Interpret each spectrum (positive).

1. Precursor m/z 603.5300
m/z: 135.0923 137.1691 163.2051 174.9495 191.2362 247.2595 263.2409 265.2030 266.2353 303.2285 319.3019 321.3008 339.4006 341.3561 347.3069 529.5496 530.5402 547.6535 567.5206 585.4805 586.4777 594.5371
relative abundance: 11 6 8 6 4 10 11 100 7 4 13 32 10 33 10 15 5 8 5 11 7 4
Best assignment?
Ion formula C39H71O4+; adduct and structure open. This scan alone may not settle the call. Some main peaks are unassigned, so the spectrum may be mixed. Retention time: 82.0 min.

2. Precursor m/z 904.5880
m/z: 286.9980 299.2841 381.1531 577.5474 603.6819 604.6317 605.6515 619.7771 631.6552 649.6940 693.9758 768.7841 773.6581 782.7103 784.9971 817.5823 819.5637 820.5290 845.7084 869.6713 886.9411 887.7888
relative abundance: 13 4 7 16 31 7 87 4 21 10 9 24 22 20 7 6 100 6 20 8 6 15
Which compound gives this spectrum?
Tentative composition C47H87NO13P+. Retention time: 82.1 min.

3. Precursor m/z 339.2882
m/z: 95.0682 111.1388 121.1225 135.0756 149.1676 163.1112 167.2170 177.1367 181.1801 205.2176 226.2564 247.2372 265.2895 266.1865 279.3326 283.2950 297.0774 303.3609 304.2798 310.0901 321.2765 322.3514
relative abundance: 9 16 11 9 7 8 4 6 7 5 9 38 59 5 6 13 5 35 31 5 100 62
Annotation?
Ion formula C21H39O3+; adduct and structure open. This scan alone may not settle the call. Some main peaks are unassigned, so the spectrum may be mixed. Retention time: 82.2 min.

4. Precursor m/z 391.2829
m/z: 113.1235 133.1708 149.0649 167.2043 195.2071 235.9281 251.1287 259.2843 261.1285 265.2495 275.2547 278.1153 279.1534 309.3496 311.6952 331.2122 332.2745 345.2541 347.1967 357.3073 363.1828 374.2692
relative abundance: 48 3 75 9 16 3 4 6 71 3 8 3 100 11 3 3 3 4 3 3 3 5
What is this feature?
Tentative composition C24H39O4+. This scan alone may not settle the call. Some main peaks are unassigned, so the spectrum may be mixed. Retention time: 82.2 min.

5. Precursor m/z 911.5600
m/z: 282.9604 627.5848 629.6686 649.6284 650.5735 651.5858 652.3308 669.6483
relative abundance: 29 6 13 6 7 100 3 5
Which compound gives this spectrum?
A weak lead: PI 40:6, C49H83O13P, [M+H]+. This scan alone may not settle the call. Retention time: 82.4 min.
Fragment ions: 649.6284 C46H81O+

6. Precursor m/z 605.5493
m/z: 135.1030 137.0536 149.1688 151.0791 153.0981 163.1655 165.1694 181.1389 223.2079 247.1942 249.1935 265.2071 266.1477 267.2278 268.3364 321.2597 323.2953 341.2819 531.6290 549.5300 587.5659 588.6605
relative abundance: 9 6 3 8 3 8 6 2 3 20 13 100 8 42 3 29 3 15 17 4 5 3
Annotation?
Tentative composition C39H73O4+. This scan alone may not settle the call. Retention time: 82.5 min.

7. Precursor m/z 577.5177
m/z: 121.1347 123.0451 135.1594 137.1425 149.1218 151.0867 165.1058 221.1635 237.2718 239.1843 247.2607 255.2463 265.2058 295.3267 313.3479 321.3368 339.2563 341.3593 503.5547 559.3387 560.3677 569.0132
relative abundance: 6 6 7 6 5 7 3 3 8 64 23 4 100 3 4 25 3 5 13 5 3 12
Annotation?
Ion formula C37H69O4+; adduct and structure open. This scan alone may not settle the call. Some main peaks are unassigned, so the spectrum may be mixed. Retention time: 82.7 min.

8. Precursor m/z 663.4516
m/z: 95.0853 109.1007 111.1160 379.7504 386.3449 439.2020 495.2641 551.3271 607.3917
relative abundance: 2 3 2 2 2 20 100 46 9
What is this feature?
[M+H]+ of C42H63O4P; probably Tris(2,4-di-tert-butylphenyl)phosphate, CC(C)(C)c1ccc(OP(=O)(Oc2ccc(C(C)(C)C)cc2C(C)(C)C)Oc2ccc(C(C)(C)C)cc2C(C)(C)C)c(C(C)(C)C)c1 or a near isomer. Retention time: 82.9 min.
Fragment ions: 439.2020 C26H32O4P+; 495.2641 C30H40O4P+; 551.3271 C34H48O4P+; 607.3917 C38H56O4P+
Structure candidates for C42H63O4P [M+H]+, most likely first: Tris(2,4-di-tert-butylphenyl)phosphate, CC(C)(C)c1ccc(OP(=O)(Oc2ccc(C(C)(C)C)cc2C(C)(C)C)Oc2ccc(C(C)(C)C)cc2C(C)(C)C)c(C(C)(C)C)c1 0.43; tris(3,5-ditert-butylphenyl) phosphate, CC(C)(C)c1cc(OP(=O)(Oc2cc(C(C)(C)C)cc(C(C)(C)C)c2)Oc2cc(C(C)(C)C)cc(C(C)(C)C)c2)cc(C(C)(C)C)c1 0.04; other 0.53

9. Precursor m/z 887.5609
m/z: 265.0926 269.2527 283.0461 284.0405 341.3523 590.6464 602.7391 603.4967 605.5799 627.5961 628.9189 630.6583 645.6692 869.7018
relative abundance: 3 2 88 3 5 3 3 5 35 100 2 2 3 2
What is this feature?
A weak lead: PI 38:4, C47H83O13P, [M+H]+. This scan alone may not settle the call. Retention time: 83.0 min.
Fragment ions: 603.4967 C38H67O5+

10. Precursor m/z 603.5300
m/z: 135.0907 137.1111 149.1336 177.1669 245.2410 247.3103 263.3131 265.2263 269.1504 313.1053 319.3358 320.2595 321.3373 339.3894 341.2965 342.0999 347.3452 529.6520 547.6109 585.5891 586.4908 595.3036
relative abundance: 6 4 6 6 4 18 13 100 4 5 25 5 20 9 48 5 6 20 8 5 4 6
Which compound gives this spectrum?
Ion formula C39H71O4+; adduct and structure open. This scan alone may not settle the call. Some main peaks are unassigned, so the spectrum may be mixed. Retention time: 83.1 min.

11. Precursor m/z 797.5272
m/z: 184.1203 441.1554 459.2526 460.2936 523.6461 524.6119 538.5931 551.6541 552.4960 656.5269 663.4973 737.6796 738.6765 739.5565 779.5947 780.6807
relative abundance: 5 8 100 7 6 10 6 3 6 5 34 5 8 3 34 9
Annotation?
Tentative composition C42H79NaO10P+. This scan alone may not settle the call. Retention time: 83.1 min.

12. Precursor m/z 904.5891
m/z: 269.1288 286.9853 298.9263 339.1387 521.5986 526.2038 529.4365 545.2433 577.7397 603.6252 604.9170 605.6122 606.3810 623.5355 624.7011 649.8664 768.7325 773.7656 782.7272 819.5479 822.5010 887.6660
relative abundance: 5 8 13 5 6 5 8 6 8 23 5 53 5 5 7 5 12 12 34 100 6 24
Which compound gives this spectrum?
Tentative composition C47H87NO13P+. Retention time: 83.2 min.

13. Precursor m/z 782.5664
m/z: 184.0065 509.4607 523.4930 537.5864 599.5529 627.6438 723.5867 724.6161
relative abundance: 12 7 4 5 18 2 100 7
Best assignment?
Tentative composition C42H82NNaO8P+. This scan alone may not settle the call. Some main peaks are unassigned, so the spectrum may be mixed. Retention time: 83.2 min.

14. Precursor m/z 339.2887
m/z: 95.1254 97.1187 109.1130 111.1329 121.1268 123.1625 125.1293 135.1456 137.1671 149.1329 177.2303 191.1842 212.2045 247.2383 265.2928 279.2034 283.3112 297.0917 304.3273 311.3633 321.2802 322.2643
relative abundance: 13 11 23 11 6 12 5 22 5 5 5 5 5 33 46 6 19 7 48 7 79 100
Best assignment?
Ion formula C21H39O3+; adduct and structure open. This scan alone may not settle the call. Some main peaks are unassigned, so the spectrum may be mixed. Retention time: 83.3 min.

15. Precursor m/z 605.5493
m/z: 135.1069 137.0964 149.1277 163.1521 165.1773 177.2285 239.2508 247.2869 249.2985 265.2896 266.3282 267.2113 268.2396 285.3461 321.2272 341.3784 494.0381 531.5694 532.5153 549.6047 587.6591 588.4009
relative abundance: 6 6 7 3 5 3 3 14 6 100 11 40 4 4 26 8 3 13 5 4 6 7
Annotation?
Tentative composition C39H73O4+. Retention time: 83.6 min.
Fragment ions: 137.0964 C9H13O+; 265.2896 C19H37+; 267.2113 C20H27+; 341.3784 C23H49O+

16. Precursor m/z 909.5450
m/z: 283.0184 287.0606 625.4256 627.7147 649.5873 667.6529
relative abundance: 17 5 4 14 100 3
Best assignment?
C47H83NaO13P+; most likely C47H83O13P as [M+Na]+. No structure assigned. Retention time: 83.6 min.
Fragment ions: 283.0184 C6H13NaO9P+; 649.5873 C43H78NaO2+

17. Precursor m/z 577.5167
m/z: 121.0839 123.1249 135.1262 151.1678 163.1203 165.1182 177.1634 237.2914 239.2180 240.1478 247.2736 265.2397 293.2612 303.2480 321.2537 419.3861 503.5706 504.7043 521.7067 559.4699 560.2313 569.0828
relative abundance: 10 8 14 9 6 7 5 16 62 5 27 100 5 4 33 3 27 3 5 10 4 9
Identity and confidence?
Ion formula C37H69O4+; adduct and structure open. This scan alone may not settle the call. Some main peaks are unassigned, so the spectrum may be mixed. Retention time: 83.8 min.

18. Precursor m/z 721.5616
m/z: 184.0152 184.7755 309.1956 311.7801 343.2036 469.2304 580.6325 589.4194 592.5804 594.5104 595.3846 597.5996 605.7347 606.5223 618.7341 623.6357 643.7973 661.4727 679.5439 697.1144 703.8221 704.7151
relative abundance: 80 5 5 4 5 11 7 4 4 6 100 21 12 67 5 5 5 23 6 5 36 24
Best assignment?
Tentative composition C42H78N2O5P+. This scan alone may not settle the call. Some main peaks are unassigned, so the spectrum may be mixed. Retention time: 83.9 min.

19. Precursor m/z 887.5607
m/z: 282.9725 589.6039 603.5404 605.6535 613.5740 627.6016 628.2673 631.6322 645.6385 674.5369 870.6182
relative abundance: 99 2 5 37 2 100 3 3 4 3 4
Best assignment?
Tentative composition C47H84O13P+. This scan alone may not settle the call. Retention time: 84.1 min.

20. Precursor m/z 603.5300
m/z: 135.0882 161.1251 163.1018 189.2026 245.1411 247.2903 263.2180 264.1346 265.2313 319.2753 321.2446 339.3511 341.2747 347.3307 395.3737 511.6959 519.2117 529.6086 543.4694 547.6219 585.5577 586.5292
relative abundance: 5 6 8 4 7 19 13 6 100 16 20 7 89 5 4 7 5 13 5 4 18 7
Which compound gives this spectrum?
Tentative composition C39H71O4+. This scan alone may not settle the call. Some main peaks are unassigned, so the spectrum may be mixed. Retention time: 84.1 min.

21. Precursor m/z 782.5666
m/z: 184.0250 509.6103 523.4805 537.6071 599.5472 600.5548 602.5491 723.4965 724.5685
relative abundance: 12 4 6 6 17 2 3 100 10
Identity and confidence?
A weak lead: PC 36:4, C44H80NO8P, [M+H]+. This scan alone may not settle the call. Retention time: 84.3 min.
Fragment ions: 723.4965 C41H72O8P+

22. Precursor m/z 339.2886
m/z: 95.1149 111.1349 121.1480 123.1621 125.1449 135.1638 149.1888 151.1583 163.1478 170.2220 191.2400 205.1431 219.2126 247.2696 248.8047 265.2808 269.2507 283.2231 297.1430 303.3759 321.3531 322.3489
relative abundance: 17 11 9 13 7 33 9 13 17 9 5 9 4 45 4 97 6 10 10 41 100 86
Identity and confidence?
Ion formula C21H39O3+; adduct and structure open. This scan alone may not settle the call. Some main peaks are unassigned, so the spectrum may be mixed. Retention time: 84.4 min.

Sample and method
Source: Homo sapiens
Mass spectrometer: LTQ Orbitrap Velos
Preparation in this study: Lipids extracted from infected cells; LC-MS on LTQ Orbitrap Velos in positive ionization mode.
Sample metadata: method: lipidomics, positive ionization, LTQ Orbitrap Velos; material: cells; strain: 2B4; treatment: mock infection; time: 0 h post-infection; dose: MOI 5
Title: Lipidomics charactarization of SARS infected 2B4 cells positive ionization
